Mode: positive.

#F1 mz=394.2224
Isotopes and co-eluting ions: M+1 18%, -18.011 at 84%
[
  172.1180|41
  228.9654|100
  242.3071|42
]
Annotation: Best ion formula, uncertain: C21H32NO6+. A better scan would help confirm this. Eluted at 6.6 min. CE 23.

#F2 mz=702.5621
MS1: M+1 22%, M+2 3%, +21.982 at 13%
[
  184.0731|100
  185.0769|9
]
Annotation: Likely the lipid SM 34:2;O2 (C39H77N2O6P, [M+H]+). The selected precursor is its M+1 isotope peak. Eluted at 6.4 min. CE 23.

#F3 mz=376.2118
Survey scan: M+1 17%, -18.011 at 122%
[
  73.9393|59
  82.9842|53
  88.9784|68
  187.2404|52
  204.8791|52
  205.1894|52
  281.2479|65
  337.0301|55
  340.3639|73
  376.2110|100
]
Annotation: Best ion formula, uncertain: C21H30NO5+. Another ion of the same compound would help confirm this. Some main peaks are unassigned, so the spectrum may be mixed. Eluted at 6.4 min. CE 23.

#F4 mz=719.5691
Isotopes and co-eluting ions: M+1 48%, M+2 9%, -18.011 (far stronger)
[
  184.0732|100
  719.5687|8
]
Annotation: Likely formula C39H79N2O7P ([M+H]+, ion C39H80N2O7P+). Eluted at 6.5 min. CE 23.
Fragment ions: 719.5687 C39H80N2O7P+ precursor | 184.0732 C5H15NO4P+

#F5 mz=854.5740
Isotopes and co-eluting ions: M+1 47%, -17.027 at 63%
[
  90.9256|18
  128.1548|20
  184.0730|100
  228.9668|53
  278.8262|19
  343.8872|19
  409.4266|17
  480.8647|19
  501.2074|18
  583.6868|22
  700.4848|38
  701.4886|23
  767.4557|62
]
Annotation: Best ion formula, uncertain: C43H85NO13P+. Another ion of the same compound would help confirm this. Eluted at 6.5 min. CE 23.

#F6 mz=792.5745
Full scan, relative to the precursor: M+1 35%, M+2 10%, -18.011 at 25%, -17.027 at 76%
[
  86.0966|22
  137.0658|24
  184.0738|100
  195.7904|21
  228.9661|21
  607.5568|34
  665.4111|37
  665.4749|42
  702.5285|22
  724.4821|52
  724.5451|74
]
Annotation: [M+H]+ of PS 36:0, C42H82NO10P. Eluted at 6.4 min. CE 23.

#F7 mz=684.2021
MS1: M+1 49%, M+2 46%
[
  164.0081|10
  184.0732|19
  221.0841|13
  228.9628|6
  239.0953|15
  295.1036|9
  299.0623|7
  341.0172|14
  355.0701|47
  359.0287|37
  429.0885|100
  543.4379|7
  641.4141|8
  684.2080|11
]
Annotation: Likely siloxane background ion. Eluted at 6.5 min. CE 23.

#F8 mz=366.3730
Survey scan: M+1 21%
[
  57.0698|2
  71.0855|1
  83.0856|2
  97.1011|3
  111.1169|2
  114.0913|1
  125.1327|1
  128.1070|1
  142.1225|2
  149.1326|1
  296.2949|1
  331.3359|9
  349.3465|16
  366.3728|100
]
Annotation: Tentatively the lipid FA 24:1 amide (C24H47NO, [M+H]+). Eluted at 6.5 min. CE 23.
Fragment ions: 366.3728 C24H48NO+ precursor | 349.3465 C24H45O+ (NH3 lost) | 331.3359 C24H43+ (H2O + NH3 lost) | 296.2949 C19H38NO+ (C5H10 lost) | 149.1326 C11H17+ | 142.1225 C8H16NO+ | 128.1070 C7H14NO+ | 125.1327 C9H17+ | 114.0913 C6H12NO+ | 111.1169 C8H15+ | 97.1011 C7H13+ | 83.0856 C6H11+ | 71.0855 C5H11+ | 57.0698 C4H9+

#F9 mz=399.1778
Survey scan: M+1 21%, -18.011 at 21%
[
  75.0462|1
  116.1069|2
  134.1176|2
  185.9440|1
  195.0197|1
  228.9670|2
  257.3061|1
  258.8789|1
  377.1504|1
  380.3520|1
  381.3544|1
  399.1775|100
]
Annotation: Best ion formula, uncertain: C21H28NaO6+. Another ion of the same compound would help confirm this. Eluted at 6.5 min. CE 23.

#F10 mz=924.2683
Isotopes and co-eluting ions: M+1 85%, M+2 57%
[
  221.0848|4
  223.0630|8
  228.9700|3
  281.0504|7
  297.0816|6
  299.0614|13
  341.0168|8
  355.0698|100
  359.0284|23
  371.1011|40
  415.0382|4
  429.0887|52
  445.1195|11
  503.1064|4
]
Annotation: Likely siloxane background ion. Eluted at 6.5 min. CE 23.

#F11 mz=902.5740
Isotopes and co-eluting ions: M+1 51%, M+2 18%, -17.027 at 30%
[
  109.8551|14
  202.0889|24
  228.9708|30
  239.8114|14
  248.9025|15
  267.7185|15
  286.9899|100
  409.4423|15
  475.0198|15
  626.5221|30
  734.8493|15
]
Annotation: Composition C47H85NO13P+; not identified further. Another ion of the same compound would help confirm this. Eluted at 6.4 min. CE 23.

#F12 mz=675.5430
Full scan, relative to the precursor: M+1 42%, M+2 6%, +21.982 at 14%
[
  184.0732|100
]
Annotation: Likely formula C37H75N2O6P ([M+H]+, ion C37H76N2O6P+). Likely class: Sphingolipids. Eluted at 6.5 min. CE 23.
Fragment ions: 184.0732 C5H15NO4P+

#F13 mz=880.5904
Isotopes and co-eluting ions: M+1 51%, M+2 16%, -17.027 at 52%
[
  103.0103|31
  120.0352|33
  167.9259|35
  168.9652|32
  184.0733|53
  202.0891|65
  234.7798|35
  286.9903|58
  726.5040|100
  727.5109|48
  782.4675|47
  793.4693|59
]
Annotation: Best ion formula, uncertain: C45H87NO13P+. Eluted at 6.6 min. CE 23.

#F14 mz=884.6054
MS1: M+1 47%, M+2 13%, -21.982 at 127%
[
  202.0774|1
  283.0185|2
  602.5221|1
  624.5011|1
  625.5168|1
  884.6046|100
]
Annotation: Composition C46H87NNaO13+; not identified further. Another ion of the same compound would help confirm this. Eluted at 6.5 min. CE 23.

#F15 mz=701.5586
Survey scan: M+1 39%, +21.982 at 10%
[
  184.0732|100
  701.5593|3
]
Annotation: Likely the lipid SM 34:2;O2 (C39H77N2O6P, [M+H]+). Eluted at 6.4 min. CE 23.
Fragment ions: 701.5593 C39H78N2O6P+ precursor | 184.0732 C5H15NO4P+

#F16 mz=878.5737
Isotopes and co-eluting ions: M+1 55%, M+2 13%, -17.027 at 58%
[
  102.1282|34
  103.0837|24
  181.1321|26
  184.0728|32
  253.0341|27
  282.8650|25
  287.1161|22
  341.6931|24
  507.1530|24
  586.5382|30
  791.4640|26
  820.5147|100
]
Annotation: Best ion formula, uncertain: C45H85NO13P+. A better scan would help confirm this. Eluted at 6.5 min. CE 23.

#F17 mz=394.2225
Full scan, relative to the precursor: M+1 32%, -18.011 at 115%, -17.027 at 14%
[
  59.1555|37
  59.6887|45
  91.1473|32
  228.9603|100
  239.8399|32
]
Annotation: Best ion formula, uncertain: C21H32NO6+. A better scan would help confirm this. Eluted at 6.4 min. CE 23.

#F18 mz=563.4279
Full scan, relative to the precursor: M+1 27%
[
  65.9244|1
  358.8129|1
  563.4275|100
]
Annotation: Best ion formula, uncertain: C32H60NaO6+. Another ion of the same compound would help confirm this. Eluted at 6.6 min. CE 23.

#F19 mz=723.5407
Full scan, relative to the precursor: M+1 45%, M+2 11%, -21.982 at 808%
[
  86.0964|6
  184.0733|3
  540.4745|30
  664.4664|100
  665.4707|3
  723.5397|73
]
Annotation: Tentatively the lipid SM 34:2;O2 (C39H77N2O6P, [M+Na]+). Eluted at 6.5 min. CE 23.
Fragment ions: 723.5397 C39H77N2NaO6P+ precursor | 664.4664 C36H68NNaO6P+ (C3H9N lost) | 540.4745 C34H63NNaO2+ | 86.0964 C5H12N+

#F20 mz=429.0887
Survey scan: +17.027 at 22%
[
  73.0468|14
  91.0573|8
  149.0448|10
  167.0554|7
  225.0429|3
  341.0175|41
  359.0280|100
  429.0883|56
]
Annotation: Likely siloxane background ion. Eluted at 6.7 min. CE 23.

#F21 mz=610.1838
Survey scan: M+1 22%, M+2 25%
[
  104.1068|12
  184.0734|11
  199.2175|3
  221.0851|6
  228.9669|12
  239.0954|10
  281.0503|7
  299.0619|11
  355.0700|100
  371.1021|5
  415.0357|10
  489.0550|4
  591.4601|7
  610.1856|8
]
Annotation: Likely siloxane background ion. Eluted at 6.5 min. CE 23.

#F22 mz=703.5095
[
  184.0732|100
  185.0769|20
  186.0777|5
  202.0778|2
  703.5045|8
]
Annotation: [M+H]+ of PC 30:2, C38H72NO8P. The selected precursor is its M+1 isotope peak. The spectrum may be mixed. Eluted at 6.5 min. CE 23.

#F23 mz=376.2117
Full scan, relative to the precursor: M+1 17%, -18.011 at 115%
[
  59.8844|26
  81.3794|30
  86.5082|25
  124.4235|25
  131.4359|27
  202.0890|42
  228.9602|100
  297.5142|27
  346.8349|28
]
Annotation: Best ion formula, uncertain: C21H30NO5+. Another ion of the same compound would help confirm this. Some main peaks are unassigned, so the spectrum may be mixed. Eluted at 6.6 min. CE 23.

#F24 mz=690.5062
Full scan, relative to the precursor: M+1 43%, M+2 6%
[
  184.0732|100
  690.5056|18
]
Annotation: Likely formula C37H72NO8P ([M+H]+, ion C37H73NO8P+). Likely class: Glycerophospholipids. Eluted at 6.4 min. CE 23.
Fragment ions: 690.5056 C37H73NO8P+ precursor | 184.0732 C5H15NO4P+

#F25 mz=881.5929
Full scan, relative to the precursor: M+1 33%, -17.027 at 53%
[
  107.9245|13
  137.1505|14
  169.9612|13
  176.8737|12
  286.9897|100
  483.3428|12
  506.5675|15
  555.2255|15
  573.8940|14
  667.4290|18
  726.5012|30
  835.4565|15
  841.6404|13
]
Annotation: Best ion formula, uncertain: C45H87NO13P+. The selected precursor is its M+1 isotope peak. Eluted at 6.6 min. CE 23.

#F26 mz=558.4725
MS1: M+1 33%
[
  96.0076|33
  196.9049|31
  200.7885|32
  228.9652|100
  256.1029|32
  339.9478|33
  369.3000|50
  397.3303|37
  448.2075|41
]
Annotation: Best ion formula, uncertain: C32H64NO6+. Some main peaks are unassigned, so the spectrum may be mixed. Eluted at 6.6 min. CE 23.

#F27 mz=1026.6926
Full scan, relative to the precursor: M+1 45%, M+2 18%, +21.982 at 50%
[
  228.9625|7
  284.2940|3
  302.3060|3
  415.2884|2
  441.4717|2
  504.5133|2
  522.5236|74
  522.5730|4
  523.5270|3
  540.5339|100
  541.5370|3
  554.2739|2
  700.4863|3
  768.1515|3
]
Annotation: Composition C52H100NO18+; not identified further. Some main peaks are unassigned, so the spectrum may be mixed. Eluted at 6.5 min. CE 23.

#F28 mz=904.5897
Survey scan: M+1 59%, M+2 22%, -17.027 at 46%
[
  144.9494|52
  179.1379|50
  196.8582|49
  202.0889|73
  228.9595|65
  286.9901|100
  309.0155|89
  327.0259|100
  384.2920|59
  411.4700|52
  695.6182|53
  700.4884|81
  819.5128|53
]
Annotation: Best ion formula, uncertain: C47H87NO13P+. Eluted at 6.6 min. CE 23.

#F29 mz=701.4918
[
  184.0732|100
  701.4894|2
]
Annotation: Best ion formula, uncertain: C36H72NNaO8P+. The selected precursor is its M+1 isotope peak. The spectrum may be mixed. Eluted at 6.5 min. CE 23.

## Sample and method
Sample origin: Homo sapiens
Acquired on: Thermo Orbitrap Exploris 240
Material: cultured fibroblast cells
Strain: HFF-hTERT fibroblasts
Treatment: HCMV infection (TB40/E-GFP)
Time: 72 hours post infection
Dataset: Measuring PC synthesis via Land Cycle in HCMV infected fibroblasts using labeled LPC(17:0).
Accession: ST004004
